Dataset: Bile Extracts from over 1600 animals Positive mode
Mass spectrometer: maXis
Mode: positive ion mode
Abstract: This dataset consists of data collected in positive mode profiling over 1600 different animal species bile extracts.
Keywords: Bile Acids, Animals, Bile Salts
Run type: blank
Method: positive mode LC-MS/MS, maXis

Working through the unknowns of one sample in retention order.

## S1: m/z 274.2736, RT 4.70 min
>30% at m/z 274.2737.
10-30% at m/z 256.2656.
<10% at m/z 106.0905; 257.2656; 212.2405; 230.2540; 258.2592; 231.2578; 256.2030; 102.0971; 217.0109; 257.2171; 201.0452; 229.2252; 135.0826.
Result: Ion formula probably C16H36NO2+. A better scan would help confirm this. Estimated probability 0.87.
Fragment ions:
274.2737 = C16H36NO2+ precursor
256.2656 = C16H34NO+ (H2O lost)
Structure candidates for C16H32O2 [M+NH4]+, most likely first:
Palmitic acid, CCCCCCCCCCCCCCCC(=O)O, p=18%
something else, p=82%

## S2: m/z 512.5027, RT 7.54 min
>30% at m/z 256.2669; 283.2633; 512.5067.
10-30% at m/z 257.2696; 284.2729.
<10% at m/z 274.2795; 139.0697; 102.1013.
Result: Ion formula C32H66NO3+; adduct and structure open. A better scan would help confirm this.

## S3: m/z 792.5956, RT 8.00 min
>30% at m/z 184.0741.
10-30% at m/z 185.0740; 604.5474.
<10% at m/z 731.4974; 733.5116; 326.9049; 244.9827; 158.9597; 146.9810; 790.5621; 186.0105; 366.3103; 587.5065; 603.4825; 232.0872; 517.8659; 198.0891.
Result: Tentatively the lipid PC O-38:6 (C46H82NO7P, [M+H]+). A better scan would help confirm this. Estimated probability 0.62.
Fragment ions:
733.5116 = C43H74O7P+ (C3H9N lost)
587.5065 = C38H67O4+
366.3103 = C19H45NO3P+
244.9827 = C8H6O7P+

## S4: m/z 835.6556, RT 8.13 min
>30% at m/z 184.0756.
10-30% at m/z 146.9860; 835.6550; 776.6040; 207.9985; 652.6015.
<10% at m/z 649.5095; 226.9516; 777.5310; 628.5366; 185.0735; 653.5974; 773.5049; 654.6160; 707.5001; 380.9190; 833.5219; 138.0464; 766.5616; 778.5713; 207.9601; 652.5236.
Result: Ion formula C47H93N2NaO6P+; adduct and structure open. Class: Sphingolipids. A better scan would help confirm this. Estimated probability 0.98.
Fragment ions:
835.6550 = C47H93N2NaO6P+ precursor
184.0756 = C12H10NO+

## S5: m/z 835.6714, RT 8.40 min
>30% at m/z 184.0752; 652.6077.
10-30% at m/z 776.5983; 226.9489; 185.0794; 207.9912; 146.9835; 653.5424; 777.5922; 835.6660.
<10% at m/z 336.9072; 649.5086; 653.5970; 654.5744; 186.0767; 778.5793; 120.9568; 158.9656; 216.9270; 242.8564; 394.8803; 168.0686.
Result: Ion formula probably C47H93N2NaO6P+. A better scan would help confirm this. Estimated probability 0.80.
Fragment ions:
835.6660 = C47H93N2NaO6P+ precursor
777.5922 = C43H83N2NaO6P+ (C4H10 lost)
776.5983 = C44H84NNaO6P+ (C3H9N lost)
184.0752 = C12H10NO+
146.9835 = C4H4O4P+

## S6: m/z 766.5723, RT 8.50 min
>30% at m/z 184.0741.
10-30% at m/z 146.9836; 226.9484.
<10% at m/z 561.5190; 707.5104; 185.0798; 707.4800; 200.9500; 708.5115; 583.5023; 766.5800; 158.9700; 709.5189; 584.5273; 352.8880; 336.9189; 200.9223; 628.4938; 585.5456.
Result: Ion formula probably C44H81NO7P+. Class: Glycerophospholipids. Estimated probability 0.84.
Fragment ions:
766.5800 = C44H81NO7P+ precursor
709.5189 = C41H74O7P+ (C3H7N lost)
146.9836 = C4H4O4P+

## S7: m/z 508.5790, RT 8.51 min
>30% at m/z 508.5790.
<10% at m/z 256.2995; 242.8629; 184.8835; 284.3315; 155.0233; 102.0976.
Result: Ion formula probably C35H74N+.

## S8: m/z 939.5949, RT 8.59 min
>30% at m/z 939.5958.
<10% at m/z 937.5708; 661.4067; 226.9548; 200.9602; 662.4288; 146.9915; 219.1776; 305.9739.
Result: Ion formula probably C51H88O13P+. A better scan would help confirm this.

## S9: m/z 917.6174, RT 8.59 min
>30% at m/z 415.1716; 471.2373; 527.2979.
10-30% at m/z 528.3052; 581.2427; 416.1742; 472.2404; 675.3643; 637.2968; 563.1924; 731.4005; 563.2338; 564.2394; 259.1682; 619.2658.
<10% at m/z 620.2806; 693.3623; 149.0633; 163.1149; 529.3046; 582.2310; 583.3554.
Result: [M+H]+ of C56H84O10; best candidate, uncertain: CC(C)(C)c1cc(CCC(=O)OCC(CO)(COC(=O)CCc2cc(C(C)(C)C)c(O)c(C(C)(C)C)c2)COC(=O)CCc2cc(C(C)(C)C)c(O)c(C(C)(C)C)c2)cc(C(C)(C)C)c1O. A better scan would help confirm this. Estimated probability 0.68.
Fragment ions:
693.3623 = C40H53O10+
637.2968 = C36H45O10+
581.2427 = C32H37O10+
527.2979 = C31H43O7+
471.2373 = C27H35O7+
259.1682 = C17H23O2+
Structure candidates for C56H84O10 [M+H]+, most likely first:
CC(C)(C)c1cc(CCC(=O)OCC(CO)(COC(=O)CCc2cc(C(C)(C)C)c(O)c(C(C)(C)C)c2)COC(=O)CCc2cc(C(C)(C)C)c(O)c(C(C)(C)C)c2)cc(C(C)(C)C)c1O, p=68%
something else, p=32%

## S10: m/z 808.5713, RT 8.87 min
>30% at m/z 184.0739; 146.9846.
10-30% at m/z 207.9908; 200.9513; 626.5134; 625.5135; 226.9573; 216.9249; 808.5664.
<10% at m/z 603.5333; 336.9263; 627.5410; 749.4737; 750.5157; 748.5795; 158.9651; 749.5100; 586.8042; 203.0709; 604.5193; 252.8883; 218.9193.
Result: Ion formula probably C42H83NO11P+. Estimated probability 0.59.
Fragment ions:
808.5664 = C42H83NO11P+ precursor
603.5333 = C39H71O4+
203.0709 = C12H11O3+
146.9846 = C4H4O4P+
Structure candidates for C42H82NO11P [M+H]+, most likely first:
CCCCCCCCCCCCCCCC(=O)OCC(COP(=O)([O-])OCC[N+](C)(C)C)OC(=O)CCCCCCCC1OOC(CCCCCCCC)O1, p=44%
something else, p=56%

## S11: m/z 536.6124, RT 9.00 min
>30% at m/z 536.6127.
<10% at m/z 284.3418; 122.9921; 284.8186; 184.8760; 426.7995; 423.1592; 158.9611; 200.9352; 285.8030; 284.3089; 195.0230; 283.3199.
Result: Ion formula probably C37H78N+. A better scan would help confirm this.

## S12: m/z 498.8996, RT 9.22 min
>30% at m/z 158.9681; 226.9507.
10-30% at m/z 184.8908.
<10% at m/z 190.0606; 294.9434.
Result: Reads as inorganic or metal-containing ion. A better scan would help confirm this. Estimated probability 0.78.

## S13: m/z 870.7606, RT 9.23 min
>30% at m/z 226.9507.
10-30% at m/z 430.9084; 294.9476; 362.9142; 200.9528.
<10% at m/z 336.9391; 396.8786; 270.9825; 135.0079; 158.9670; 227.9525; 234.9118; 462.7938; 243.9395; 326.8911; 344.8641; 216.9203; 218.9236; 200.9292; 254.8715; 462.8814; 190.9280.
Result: Ion formula probably C55H100NO6+. Another ion of the same compound would help confirm this. Some main peaks are unassigned, so the spectrum may be mixed.

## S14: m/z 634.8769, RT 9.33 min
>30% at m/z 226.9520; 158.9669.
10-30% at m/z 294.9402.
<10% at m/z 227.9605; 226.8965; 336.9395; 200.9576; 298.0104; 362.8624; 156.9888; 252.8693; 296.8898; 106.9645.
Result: Reads as inorganic or metal-containing ion. Estimated probability 0.80.

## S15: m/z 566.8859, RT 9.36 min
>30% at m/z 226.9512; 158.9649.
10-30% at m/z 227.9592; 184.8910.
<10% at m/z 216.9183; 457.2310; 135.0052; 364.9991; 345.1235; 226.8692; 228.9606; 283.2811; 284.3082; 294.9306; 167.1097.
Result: Likely salt cluster ion: C8O8F12Na5+. Estimated probability 0.64.

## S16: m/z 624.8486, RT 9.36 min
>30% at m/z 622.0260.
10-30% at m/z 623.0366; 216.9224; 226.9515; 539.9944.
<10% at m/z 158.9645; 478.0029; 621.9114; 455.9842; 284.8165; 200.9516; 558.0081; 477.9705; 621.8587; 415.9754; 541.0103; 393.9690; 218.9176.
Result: Reads as inorganic or metal-containing ion. A better scan would help confirm this. Estimated probability 0.78.

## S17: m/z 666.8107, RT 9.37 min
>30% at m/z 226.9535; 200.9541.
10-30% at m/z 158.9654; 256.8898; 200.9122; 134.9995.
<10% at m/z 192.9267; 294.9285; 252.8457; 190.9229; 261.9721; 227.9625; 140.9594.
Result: Reads as inorganic or metal-containing ion. Estimated probability 0.80.

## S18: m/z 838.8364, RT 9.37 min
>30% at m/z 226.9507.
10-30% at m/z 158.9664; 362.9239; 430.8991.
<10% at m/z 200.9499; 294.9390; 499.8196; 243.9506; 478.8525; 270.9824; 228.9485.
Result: Likely salt cluster ion: C12H8O20F6Na11+. Estimated probability 0.89.

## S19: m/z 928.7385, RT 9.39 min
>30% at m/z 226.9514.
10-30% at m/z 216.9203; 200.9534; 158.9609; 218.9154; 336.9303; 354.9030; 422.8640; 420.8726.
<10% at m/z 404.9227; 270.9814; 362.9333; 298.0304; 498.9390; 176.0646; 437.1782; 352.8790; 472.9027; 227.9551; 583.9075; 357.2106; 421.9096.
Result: Ion formula probably C60H98NO6+. Some main peaks are unassigned, so the spectrum may be mixed.

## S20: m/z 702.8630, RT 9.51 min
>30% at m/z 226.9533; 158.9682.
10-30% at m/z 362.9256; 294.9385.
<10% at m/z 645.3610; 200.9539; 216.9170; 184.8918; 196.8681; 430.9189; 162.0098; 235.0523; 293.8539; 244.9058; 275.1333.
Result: Likely salt cluster ion: C7H14O21P2Na9+. A better scan would help confirm this. Estimated probability 0.80.

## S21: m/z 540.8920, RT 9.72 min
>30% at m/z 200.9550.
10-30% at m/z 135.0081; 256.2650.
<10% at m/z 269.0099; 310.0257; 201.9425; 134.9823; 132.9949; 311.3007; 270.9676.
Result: Reads as inorganic or metal-containing ion. A better scan would help confirm this. Estimated probability 0.78.

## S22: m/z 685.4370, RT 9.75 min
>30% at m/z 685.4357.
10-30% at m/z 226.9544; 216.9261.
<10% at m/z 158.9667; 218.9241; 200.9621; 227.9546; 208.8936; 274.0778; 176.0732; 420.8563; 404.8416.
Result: Ion formula C42H63NaO4P+; adduct and structure open. Another ion of the same compound would help confirm this.
